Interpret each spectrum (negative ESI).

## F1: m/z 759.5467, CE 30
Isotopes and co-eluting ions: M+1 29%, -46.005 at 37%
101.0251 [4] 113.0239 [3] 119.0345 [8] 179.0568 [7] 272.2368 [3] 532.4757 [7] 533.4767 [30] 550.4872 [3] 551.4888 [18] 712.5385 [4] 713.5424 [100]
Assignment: Ion formula C41H76NO11-; adduct and structure open. What was isolated is the M+1 isotope of that ion. Observed at 10.5 min.

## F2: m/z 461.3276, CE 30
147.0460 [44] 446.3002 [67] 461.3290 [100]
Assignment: Ion formula probably C28H45O5-. This scan alone may not settle the call. Observed at 9.1 min.

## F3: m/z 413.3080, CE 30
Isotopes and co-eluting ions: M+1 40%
119.0493 [19] [C8H7O-] 145.0295 [58] [C9H5O2-] 413.3067 [100] [precursor]
Assignment: [M-H]- of C27H42O3; a weak lead is [(Z)-octadec-9-enyl] (E)-3-(4-hydroxyphenyl)prop-2-enoate, CCCCCCCCC=CCCCCCCCCOC(=O)C=Cc1ccc(O)cc1 or something close to it. Likely class: Cinnamic acids and derivatives. This scan alone may not settle the call. Observed at 9.6 min.
Candidates for C27H42O3 [M-H]-, with the chance of each: [(Z)-octadec-9-enyl] (E)-3-(4-hydroxyphenyl)prop-2-enoate, CCCCCCCCC=CCCCCCCCCOC(=O)C=Cc1ccc(O)cc1, p=0.54; none of these, p=0.46

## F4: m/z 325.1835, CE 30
149.0997 [41] [C7H17OS- (loss of C11H12O2)] 183.0126 [74] [C8H7O3S- (loss of C10H22)] 325.1843 [100] [precursor]
Assignment: C18H29O3S-; most likely C18H30O3S as [M-H]-. No structure assigned. Likely class: Benzene and substituted derivatives. This scan alone may not settle the call. Observed at 10.1 min.
Candidates for C18H30O3S [M-H]-, with the chance of each: 4-dodecan-2-ylbenzenesulfonic acid, CCCCCCCCCCC(C)c1ccc(S(=O)(=O)O)cc1, p=0.16; 4-dodecan-3-ylbenzenesulfonic acid, CCCCCCCCCC(CC)c1ccc(S(=O)(=O)O)cc1, p=0.11; 4-dodecan-4-ylbenzenesulfonic acid, CCCCCCCCC(CCC)c1ccc(S(=O)(=O)O)cc1, p=0.05; 4-dodecan-5-ylbenzenesulfonic acid, CCCCCCCC(CCCC)c1ccc(S(=O)(=O)O)cc1, p=0.03; none of these, p=0.65

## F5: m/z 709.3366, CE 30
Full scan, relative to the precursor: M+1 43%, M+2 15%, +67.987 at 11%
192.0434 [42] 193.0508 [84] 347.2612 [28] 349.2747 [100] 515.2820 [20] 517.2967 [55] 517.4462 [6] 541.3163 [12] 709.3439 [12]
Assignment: Candidate ion formulas, none certain: C38H49N2O11- (score 0.10, explains 95%). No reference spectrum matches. Observed at 9.0 min.

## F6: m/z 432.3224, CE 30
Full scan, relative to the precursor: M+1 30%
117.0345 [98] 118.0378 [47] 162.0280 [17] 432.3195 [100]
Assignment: C27H43O4-; most likely C27H44O4 as [M-H]-. No structure assigned. What was isolated is the M+1 isotope of that ion. Observed at 9.1 min.

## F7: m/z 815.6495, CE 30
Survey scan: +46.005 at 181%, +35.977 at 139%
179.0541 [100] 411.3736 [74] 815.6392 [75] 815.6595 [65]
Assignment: Ion formula probably C46H88NO10-. What was isolated is the M+1 isotope of that ion. Observed at 10.2 min.

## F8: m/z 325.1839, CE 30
183.0123 [100] [C8H7O3S- (loss of C10H22)] 184.0176 [24] 325.1844 [87] [precursor]
Assignment: [M-H]- of C18H30O3S; a weak lead is 4-dodecan-4-ylbenzenesulfonic acid, CCCCCCCCC(CCC)c1ccc(S(=O)(=O)O)cc1 or something close to it. Likely class: Benzene and substituted derivatives. Observed at 9.5 min.
Candidates for C18H30O3S [M-H]-, with the chance of each: 4-dodecan-2-ylbenzenesulfonic acid, CCCCCCCCCCC(C)c1ccc(S(=O)(=O)O)cc1, p=0.18; 4-dodecan-3-ylbenzenesulfonic acid, CCCCCCCCCC(CC)c1ccc(S(=O)(=O)O)cc1, p=0.12; 4-dodecan-4-ylbenzenesulfonic acid, CCCCCCCCC(CCC)c1ccc(S(=O)(=O)O)cc1, p=0.05; 4-dodecan-5-ylbenzenesulfonic acid, CCCCCCCC(CCCC)c1ccc(S(=O)(=O)O)cc1, p=0.03; none of these, p=0.62

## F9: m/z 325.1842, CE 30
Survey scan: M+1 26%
149.0973 [43] [C10H13O- (loss of C8H16O2S)] 183.0112 [100] [C8H7O3S- (loss of C10H22)] 325.1837 [83] [precursor]
Assignment: [M-H]- of C18H30O3S; a weak lead is Dodecylbenzenesulfonic acid, CCCCCCCCCCCCc1ccc(S(=O)(=O)O)cc1 or something close to it. Likely class: Benzene and substituted derivatives. This scan alone may not settle the call. Observed at 9.1 min.
Candidates for C18H30O3S [M-H]-, with the chance of each: Dodecylbenzenesulfonic acid, CCCCCCCCCCCCc1ccc(S(=O)(=O)O)cc1, p=0.39; 4-dodecan-3-ylbenzenesulfonic acid, CCCCCCCCCC(CC)c1ccc(S(=O)(=O)O)cc1, p=0.07; 2-dodecylbenzenesulfonic acid, CCCCCCCCCCCCc1ccccc1S(=O)(=O)O, p=0.05; 4-(4,6,8-trimethylnonan-2-yl)benzenesulfonic acid, CC(C)CC(C)CC(C)CC(C)c1ccc(S(=O)(=O)O)cc1, p=0.05; none of these, p=0.44

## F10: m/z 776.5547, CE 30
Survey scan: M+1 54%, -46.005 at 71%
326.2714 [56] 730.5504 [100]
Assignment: Ion formula probably C41H78NO12-. This scan alone may not settle the call. Observed at 9.7 min.

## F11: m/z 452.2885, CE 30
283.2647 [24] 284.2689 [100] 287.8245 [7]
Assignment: Ion formula probably C22H44O7P-. What was isolated is the M+1 isotope of that ion. Observed at 9.6 min.

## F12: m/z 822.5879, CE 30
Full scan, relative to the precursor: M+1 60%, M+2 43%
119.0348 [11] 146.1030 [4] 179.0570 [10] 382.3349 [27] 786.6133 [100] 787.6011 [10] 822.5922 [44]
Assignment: Ion formula probably C44H85ClNO10-. This ion alone may not settle the call. Observed at 10.0 min.

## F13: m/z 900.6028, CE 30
112.9845 [34] [C2H2NaO4-] 786.6104 [100] [C44H84NO10- (loss of C2H3NaO4)]
Assignment: Ion formula probably C46H87NNaO14-. This ion alone may not settle the call. Observed at 9.9 min.

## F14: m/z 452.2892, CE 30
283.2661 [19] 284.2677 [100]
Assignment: Ion formula probably C22H44O7P-. What was isolated is the M+1 isotope of that ion. Observed at 9.8 min.

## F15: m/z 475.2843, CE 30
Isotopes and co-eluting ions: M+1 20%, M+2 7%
130.9447 [4] 307.2642 [100] [C20H35O2- (loss of C4H9O5P)] 475.2909 [3]
Assignment: C24H44O7P-; most likely C24H45O7P as [M-H]-. No structure assigned. This scan alone may not settle the call. Observed at 9.1 min.
Candidates for C24H45O7P [M-H]-, with the chance of each: CCCCCC=CCC=CCCCCCCCCCC(=O)OCC(O)COP(=O)(O)OC (in silico), p=0.10; none of these, p=0.90

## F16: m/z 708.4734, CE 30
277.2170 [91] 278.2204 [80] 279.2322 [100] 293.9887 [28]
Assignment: C40H68O8P-; most likely C40H69O8P as [M-H]-. No structure assigned. Likely class: Glycerophospholipids. What was isolated is the M+1 isotope of that ion. Observed at 9.3 min.

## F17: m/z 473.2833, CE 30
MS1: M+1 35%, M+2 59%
205.1590 [3] [C14H21O-] 267.1162 [1] [C14H20O3P-] 293.9952 [1] 457.2512 [1] [C27H38O4P- (loss of CH4)] 473.2833 [100] [precursor]
Assignment: Ion formula probably C28H42O4P-. Observed at 9.0 min.

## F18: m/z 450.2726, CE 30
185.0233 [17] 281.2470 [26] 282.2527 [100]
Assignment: Ion formula C22H42O7P-; adduct and structure open. What was isolated is the M+1 isotope of that ion. Observed at 9.0 min.

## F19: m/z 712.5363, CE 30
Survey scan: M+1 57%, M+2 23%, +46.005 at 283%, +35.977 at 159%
532.4748 [100] [C34H62NO3- (loss of C6H12O6)] 550.4797 [36]
Assignment: C40H74NO9-; most likely C40H75NO9 as [M-H]-. No structure assigned. Likely class: Sphingolipids. Observed at 10.3 min.

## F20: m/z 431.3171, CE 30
117.0343 [100] [C8H5O-] 161.0253 [12] 431.3159 [47] [precursor]
Assignment: C27H43O4-; most likely C27H44O4 as [M-H]-. No structure assigned. Observed at 9.0 min.

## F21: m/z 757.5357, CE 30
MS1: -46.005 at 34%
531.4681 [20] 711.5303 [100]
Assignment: Ion formula probably C41H74NO11-. What was isolated is the M+1 isotope of that ion. Observed at 9.5 min.

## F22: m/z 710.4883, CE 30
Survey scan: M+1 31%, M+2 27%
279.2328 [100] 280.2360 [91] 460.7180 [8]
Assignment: [M-H]- of C40H71O8P; a weak lead is CCCCCC=CCC=CCCCCCCCC(=O)OCC(COP(=O)(O)OC)OC(=O)CCCCCCCC=CCC=CCCCCC or something close to it. Likely class: Glycerophospholipids. What was isolated is the M+1 isotope of that ion. Observed at 10.7 min.

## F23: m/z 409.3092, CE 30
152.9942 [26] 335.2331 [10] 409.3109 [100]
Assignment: Ion formula C28H41O2-; adduct and structure open. This scan alone may not settle the call. Observed at 9.6 min.

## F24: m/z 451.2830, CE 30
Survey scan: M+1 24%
110.9860 [4] 167.0104 [5] [C4H8O5P-] 283.2650 [100] [C18H35O2- (loss of C4H9O5P)]
Assignment: [M-H]- of C22H45O7P; a weak lead is CCCCCCCCCCCCCCCCCC(=O)OCC(O)COP(=O)(O)OC or something close to it. Likely class: Glycerophospholipids. Observed at 9.9 min.
Candidates for C22H45O7P [M-H]-, with the chance of each: CCCCCCCCCCCCCCCCCC(=O)OCC(O)COP(=O)(O)OC, p=0.55; CCCCCCCCCCCCCCCCCC(=O)OC(CO)COP(=O)(O)OC (in silico), p=0.03; none of these, p=0.42

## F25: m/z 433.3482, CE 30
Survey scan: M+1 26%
152.9971 [31] 265.1555 [71] [C12H26O4P- (loss of C12H24)] 357.7115 [11] 433.3466 [100] [precursor]
Assignment: Ion formula probably C24H50O4P-. Likely class: Organic phosphoric acids and derivatives. This scan alone may not settle the call. Observed at 10.4 min.
Candidates for C24H51O4P [M-H]-, with the chance of each: didodecyl hydrogen phosphate, CCCCCCCCCCCCOP(=O)(O)OCCCCCCCCCCCC, p=0.30; didodecan-3-yl hydrogen phosphate, CCCCCCCCCC(CC)OP(=O)(O)OC(CC)CCCCCCCCC, p=0.05; didodecan-2-yl hydrogen phosphate, CCCCCCCCCCC(C)OP(=O)(O)OC(C)CCCCCCCCCC, p=0.03; none of these, p=0.62

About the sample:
Sample origin: Ipomoea batatas
Instrument: Shimadzu LCMS-9030
Preparation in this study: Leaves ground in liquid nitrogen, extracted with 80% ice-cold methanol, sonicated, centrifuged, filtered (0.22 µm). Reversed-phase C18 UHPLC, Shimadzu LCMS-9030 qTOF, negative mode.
This injection: method: reversed-phase C18, negative mode, Shimadzu LCMS-9030 qTOF; strain: Jane; material: leaves; extract: 80% methanol
Project: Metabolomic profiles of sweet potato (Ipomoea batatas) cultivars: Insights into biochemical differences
